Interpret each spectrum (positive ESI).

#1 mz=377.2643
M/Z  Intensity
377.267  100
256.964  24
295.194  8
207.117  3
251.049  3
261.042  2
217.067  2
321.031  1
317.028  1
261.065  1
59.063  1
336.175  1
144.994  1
Ion formula probably C21H38NaO4+. Another ion of the same compound would help confirm this. Elutes at 2.4 min.

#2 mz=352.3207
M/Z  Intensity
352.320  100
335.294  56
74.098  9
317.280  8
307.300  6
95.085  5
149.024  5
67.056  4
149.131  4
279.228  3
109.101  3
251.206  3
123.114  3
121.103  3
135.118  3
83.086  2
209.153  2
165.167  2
Ion formula probably C22H42NO2+. This spectrum alone may not be enough to confirm it. Elutes at 2.4 min.
Fragment ions: 83.086: C6H11+; 95.085: C7H11+; 109.101: C8H13+; 149.131: C11H17+; 209.153: C13H21O2+; 307.300: C21H39O+ loss of CH3NO; 335.294: C22H39O2+ loss of NH3; 352.320: C22H42NO2+ (precursor)

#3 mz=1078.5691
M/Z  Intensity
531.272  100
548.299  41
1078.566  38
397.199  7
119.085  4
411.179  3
Ion formula probably C66H80NO12+. Another ion of the same compound would help confirm this. Much of the strong signal is not assigned to this ion. Elutes at 2.2 min.

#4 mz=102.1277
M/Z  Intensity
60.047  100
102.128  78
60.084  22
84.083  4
Ion formula probably C6H16N+. Elutes at 2.4 min.

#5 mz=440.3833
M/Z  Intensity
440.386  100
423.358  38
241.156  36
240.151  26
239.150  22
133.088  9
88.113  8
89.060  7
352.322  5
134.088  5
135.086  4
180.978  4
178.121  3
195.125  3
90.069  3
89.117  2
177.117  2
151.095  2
Ion formula probably C23H52NO6+. What was isolated is the M+2 isotope of that ion. Elutes at 2.1 min.

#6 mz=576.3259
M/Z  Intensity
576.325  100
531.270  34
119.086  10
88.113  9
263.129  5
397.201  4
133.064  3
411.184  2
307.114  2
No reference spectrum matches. Formula: undetermined. Mass differences fit C2H7N to 531.270. Low-mass fragments fit 119.086 C9H11+, 88.113 C5H14N+. Elutes at 2.1 min.

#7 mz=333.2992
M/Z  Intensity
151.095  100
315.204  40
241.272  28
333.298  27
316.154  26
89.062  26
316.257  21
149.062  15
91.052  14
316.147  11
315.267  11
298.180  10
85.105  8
The ion is C19H41O4+. This scan alone may not settle the call. Elutes at 2.2 min.

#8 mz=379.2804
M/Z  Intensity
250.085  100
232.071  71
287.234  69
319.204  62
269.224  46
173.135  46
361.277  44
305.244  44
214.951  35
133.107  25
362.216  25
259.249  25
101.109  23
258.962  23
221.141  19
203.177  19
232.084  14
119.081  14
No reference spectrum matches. Formula: undetermined. Low-mass fragments fit 119.081 C4H11N2O2+. Elutes at 2.2 min.

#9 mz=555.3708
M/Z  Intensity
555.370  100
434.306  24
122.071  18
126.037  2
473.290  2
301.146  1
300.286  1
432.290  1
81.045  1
Ion formula probably C32H51N4O2S+. Likely class: Diazines. Elutes at 2.4 min.
Fragment ions: 122.071: C6H8N3+; 126.037: C6H8NS+; 555.370: C32H51N4O2S+ (precursor)
Ranked candidates for C32H51N4O2S [M]+: CCCCCC=CCC=CCCCCCCCCCC(=O)OCCc1sc[n+](Cc2cnc(C)nc2N)c1C (in silico), p=11%; CCCCCC=CCC=CCCCCCCCCCC(=O)Nc1nc(C)ncc1C[n+]1csc(CCO)c1C (in silico), p=4%; none of these, p=85%

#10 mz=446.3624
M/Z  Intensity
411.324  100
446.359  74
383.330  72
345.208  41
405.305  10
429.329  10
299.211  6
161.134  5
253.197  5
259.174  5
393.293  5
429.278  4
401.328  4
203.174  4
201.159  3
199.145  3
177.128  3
The ion is C28H48NO3+. This scan alone may not settle the call. Elutes at 2.4 min.
Fragment ions: 383.330: C27H43O+ loss of CH5NO2; 411.324: C28H43O2+ loss of H2O + NH3; 446.359: C28H48NO3+ (precursor)

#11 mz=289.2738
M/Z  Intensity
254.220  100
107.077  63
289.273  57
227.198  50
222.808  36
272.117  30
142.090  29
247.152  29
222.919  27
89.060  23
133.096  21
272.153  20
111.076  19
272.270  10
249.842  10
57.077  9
Ion formula probably C17H37O3+. Another ion of the same compound would help confirm this. Elutes at 2.4 min.

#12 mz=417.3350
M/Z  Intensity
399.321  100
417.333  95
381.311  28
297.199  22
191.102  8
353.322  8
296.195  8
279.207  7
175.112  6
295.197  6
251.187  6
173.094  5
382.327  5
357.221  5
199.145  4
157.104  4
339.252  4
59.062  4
Ion formula probably C27H45O3+. This scan alone may not settle the call. Elutes at 2.3 min.

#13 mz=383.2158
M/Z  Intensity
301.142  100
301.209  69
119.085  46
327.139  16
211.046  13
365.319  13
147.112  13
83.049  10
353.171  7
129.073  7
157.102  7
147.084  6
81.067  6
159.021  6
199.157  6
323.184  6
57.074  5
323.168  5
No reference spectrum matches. Formula: undetermined. Low-mass fragments fit 147.112 C6H15N2O2+, 119.085 C9H11+, 83.049 C5H7O+. Elutes at 2.3 min.

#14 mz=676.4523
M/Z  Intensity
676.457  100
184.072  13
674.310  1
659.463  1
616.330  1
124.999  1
Likely formula C35H66NO9P ([M+H]+, ion C35H67NO9P+). Likely class: Glycerophospholipids. Elutes at 2.4 min.
Fragment ions: 124.999: C2H6O4P+; 184.072: C5H15NO4P+; 676.457: C35H67NO9P+ (precursor)

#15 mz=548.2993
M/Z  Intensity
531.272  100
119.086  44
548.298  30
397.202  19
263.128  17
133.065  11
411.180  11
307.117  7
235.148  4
Likely formula C33H38O6 ([M+NH4]+, ion C33H42NO6+). Elutes at 2.1 min.
Fragment ions: 119.086: C9H11+; 133.065: C9H9O+; 263.128: C15H19O4+; 307.117: C16H19O6+; 397.202: C24H29O5+; 411.180: C24H27O6+; 531.272: C33H39O6+ loss of NH3; 548.298: C33H42NO6+ (precursor)

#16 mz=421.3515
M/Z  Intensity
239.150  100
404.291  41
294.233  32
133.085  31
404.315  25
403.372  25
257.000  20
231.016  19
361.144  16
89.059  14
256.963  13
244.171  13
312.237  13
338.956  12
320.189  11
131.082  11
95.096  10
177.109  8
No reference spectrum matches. Formula: undetermined. Low-mass fragments fit 89.059 C4H9O2+. Elutes at 2.1 min.

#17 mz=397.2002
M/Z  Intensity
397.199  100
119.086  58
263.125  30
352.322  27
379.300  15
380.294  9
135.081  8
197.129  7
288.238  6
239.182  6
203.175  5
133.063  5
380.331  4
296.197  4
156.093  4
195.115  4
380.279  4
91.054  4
Ion formula probably C24H29O5+. Elutes at 2.1 min.

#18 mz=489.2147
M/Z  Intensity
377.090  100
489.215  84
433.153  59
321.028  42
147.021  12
Ion formula probably C23H39O7P2+. Another ion of the same compound would help confirm this. Elutes at 2.1 min.
Fragment ions: 147.021: C5H8O3P+; 321.028: C11H15O7P2+; 377.090: C15H23O7P2+; 433.153: C19H31O7P2+ loss of C4H8; 489.215: C23H39O7P2+ (precursor)

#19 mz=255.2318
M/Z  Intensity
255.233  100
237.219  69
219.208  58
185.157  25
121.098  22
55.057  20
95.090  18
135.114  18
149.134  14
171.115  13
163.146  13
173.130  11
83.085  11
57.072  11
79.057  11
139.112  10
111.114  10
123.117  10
The ion is C16H31O2+. This scan alone may not settle the call. Elutes at 2.1 min.

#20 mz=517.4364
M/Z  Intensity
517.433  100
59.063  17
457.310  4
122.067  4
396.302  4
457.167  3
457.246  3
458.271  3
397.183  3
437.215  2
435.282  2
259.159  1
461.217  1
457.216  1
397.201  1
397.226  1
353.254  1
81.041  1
Ion formula probably C32H57N2O3+. Another ion of the same compound would help confirm this. Elutes at 2.3 min.

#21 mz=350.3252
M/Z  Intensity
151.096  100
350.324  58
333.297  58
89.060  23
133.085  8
[M+NH4]+ of C19H40O4; a weak lead is 2-[2-(2-tridecoxyethoxy)ethoxy]ethanol, CCCCCCCCCCCCCOCCOCCOCCO or something close to it. Likely class: Organooxygen compounds. Elutes at 2.3 min.
Fragment ions: 151.096: C6H15O4+; 333.297: C19H41O4+ loss of NH3; 350.324: C19H44NO4+ (precursor)
Ranked candidates for C19H40O4 [M+NH4]+: 2-[2-(2-tridecoxyethoxy)ethoxy]ethanol, CCCCCCCCCCCCCOCCOCCOCCO, p=51%; none of these, p=49%

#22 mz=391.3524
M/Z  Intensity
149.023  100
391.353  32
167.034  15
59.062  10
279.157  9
The ion is C21H47N2O4+. Another ion of the same compound would help confirm this. Elutes at 2.3 min.

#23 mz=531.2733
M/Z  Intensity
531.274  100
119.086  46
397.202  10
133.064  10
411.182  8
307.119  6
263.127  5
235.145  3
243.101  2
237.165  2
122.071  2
Ion formula probably C33H39O6+. Another ion of the same compound would help confirm this. Elutes at 2.1 min.
Fragment ions: 119.086: C9H11+; 133.064: C9H9O+; 243.101: C15H15O3+; 263.127: C15H19O4+; 307.119: C16H19O6+; 397.202: C24H29O5+; 411.182: C24H27O6+; 531.274: C33H39O6+ (precursor)

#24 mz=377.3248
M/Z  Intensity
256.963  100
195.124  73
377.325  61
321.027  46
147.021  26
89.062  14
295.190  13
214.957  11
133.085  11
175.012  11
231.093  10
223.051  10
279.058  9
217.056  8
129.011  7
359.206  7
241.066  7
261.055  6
Likely formula C21H44O5 ([M+H]+, ion C21H45O5+). Elutes at 2.2 min.

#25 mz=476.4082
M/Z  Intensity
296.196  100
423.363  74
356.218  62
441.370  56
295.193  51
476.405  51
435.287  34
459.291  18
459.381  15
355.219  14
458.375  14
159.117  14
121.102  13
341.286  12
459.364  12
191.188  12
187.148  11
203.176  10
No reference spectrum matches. Formula: undetermined. Mass differences fit NH3 to 459.381, H2O + NH3 to 441.370. Low-mass fragments fit 159.117 C12H15+, 121.102 C9H13+. Elutes at 2.3 min.

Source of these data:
Sample origin: Homo sapiens
Dose: 200 uM
Time: 24 hours
Strain: HuH-7_Lok
Genotype: scrambled control
Material: cells
Treatment: BSA-oleic acid
Method: positive mode QTOF
Medium: delipidated serum DMEM
Dataset: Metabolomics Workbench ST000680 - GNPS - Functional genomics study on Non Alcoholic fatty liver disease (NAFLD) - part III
Tags: Metabolomics Workbench, ST000680, MS analysis
Repository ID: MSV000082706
